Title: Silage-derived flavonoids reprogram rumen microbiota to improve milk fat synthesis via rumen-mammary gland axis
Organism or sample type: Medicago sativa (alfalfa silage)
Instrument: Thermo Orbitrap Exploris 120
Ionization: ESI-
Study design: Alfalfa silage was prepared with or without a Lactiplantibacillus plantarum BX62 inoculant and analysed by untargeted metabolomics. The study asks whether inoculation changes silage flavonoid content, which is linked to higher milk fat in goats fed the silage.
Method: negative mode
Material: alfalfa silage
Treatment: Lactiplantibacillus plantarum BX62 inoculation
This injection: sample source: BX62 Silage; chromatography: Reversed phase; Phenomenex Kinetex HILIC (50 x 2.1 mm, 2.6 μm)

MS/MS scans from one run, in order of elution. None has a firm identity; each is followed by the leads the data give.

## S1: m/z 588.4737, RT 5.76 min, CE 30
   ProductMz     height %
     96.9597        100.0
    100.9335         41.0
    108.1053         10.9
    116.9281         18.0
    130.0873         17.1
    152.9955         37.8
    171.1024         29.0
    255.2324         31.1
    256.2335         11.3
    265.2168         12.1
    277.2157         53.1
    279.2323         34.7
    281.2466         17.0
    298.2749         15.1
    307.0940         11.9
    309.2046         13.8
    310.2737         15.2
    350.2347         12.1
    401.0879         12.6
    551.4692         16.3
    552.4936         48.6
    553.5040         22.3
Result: Fragments with one fitting formula: 171.1024 C9H15O3-, 130.0873 C6H12NO2-.

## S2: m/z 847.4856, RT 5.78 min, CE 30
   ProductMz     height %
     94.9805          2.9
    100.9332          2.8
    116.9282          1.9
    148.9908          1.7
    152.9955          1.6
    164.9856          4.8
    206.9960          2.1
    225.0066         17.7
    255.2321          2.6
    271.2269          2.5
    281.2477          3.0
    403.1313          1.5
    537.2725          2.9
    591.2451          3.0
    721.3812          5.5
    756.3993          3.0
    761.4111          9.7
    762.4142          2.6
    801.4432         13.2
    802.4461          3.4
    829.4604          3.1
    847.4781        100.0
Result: Losses from the precursor: C2H6O to 801.4432.

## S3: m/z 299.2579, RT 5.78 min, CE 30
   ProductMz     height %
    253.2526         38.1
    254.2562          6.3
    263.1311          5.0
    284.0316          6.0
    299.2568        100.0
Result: Composition C18H35O3-; not identified further. This scan alone may not settle the call.
Fragment ions: 253.2526 C17H33O- (loss of CH2O2) | 299.2568 C18H35O3- precursor

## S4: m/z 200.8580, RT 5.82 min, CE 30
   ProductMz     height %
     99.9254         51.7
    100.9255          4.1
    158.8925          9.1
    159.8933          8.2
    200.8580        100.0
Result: Likely inorganic or metal-containing ion.

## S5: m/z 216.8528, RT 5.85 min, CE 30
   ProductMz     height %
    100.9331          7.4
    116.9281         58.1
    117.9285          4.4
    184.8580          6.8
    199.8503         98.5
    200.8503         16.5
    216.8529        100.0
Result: Likely inorganic or metal-containing ion.

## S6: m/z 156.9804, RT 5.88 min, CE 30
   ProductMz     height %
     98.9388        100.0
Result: Likely inorganic or metal-containing ion.

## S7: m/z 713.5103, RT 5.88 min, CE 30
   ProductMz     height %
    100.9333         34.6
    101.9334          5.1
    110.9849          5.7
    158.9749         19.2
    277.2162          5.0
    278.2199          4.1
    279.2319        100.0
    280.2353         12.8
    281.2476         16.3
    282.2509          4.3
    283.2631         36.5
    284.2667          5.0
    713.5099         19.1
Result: [M-H]- of C40H75O8P; a weak lead is CCCCCC=CCC=CCCCCCCCC(=O)OC(COC(=O)CCCCCCCCCCCCCCCCC)COP(=O)(O)OC or something close to it. Likely class: Glycerophospholipids.
Candidates for C40H75O8P [M-H]-, with the chance of each: CCCCCC=CCC=CCCCCCCCC(=O)OC(COC(=O)CCCCCCCCCCCCCCCCC)COP(=O)(O)OC: 57% | CCCCCCC=CCCCCCCCC(=O)OCC(COP(=O)(O)OC)OC(=O)CCCCCCCCCC=CCCCCCCCC: 6% | CCCCCCCC=CCCCCCCCC(=O)OCC(COP(=O)(O)OC)OC(=O)CCCCCCCC=CCCCCCCCCC: 4% | CCCCCCC=CCC=CCCCCCCCCCC(=O)OC(COC(=O)CCCCCCCCCCCCCC)COP(=O)(O)OC: 3% | something else: 30%
Fragment ions: 110.9849 CH4O4P- | 277.2162 C18H29O2- | 279.2319 C18H31O2- | 281.2476 C18H33O2- | 283.2631 C18H35O2- | 713.5099 C40H74O8P- precursor

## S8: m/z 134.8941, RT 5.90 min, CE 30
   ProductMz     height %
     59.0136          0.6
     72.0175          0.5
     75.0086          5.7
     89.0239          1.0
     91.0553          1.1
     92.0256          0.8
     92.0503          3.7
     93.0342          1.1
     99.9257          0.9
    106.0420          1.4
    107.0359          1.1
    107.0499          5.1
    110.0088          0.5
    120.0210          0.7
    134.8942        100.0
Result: No confident match or formula.

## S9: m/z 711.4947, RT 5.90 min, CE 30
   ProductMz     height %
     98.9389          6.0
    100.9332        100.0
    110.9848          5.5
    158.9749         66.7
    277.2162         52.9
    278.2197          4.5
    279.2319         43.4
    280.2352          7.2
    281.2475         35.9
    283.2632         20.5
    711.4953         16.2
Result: Composition C40H72O8P-; not identified further.

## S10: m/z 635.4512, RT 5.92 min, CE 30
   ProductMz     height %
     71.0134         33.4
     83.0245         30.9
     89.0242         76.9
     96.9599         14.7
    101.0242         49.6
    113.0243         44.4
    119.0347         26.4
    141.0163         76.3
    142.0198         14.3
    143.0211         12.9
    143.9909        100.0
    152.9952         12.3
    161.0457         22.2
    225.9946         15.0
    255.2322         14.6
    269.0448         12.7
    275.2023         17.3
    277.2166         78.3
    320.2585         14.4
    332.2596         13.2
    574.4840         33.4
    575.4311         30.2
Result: Ion formula probably C37H63O8-. This scan alone may not settle the call.
Fragment ions: 71.0134 C3H3O2- | 89.0242 C3H5O3- | 101.0242 C4H5O3- | 113.0243 C5H5O3- | 119.0347 C4H7O4- | 161.0457 C6H9O5- | 255.2322 C16H31O2- | 277.2166 C18H29O2- | 575.4311 C35H59O6- (loss of C2H4O2)

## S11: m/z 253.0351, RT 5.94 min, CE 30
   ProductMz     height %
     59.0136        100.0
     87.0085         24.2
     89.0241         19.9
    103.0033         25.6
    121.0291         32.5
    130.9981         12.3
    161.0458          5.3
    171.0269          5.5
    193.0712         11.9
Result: Tentatively Benzoyl meso-tartaric acid, O=C(OC(C(=O)O)C(O)C(=O)O)c1ccccc1 (C11H10O7, [M-H]-). Likely class: Benzene and substituted derivatives. The spectrum may be mixed.
Candidates for C11H10O7 [M-H]-, with the chance of each: Benzoyl meso-tartaric acid, O=C(OC(C(=O)O)C(O)C(=O)O)c1ccccc1: 64% | 4-benzoyloxy-2,3-dihydroxy-4-oxobutanoic acid, O=C(OC(=O)C(O)C(O)C(=O)O)c1ccccc1: 8% | something else: 28%
Fragment ions: 59.0136 C2H3O2- | 87.0085 C3H3O3- | 89.0241 C3H5O3- | 103.0033 C3H3O4- | 121.0291 C7H5O2- | 130.9981 C4H3O5-

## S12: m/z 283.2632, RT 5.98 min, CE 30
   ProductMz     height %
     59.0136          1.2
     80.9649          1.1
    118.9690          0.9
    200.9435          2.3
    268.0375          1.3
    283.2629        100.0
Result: Ion formula probably C18H35O2-.

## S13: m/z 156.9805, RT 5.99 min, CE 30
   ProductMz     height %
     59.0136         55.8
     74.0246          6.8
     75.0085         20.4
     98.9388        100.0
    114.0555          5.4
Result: Likely inorganic or metal-containing ion. This scan alone may not settle the call. The spectrum may be mixed.
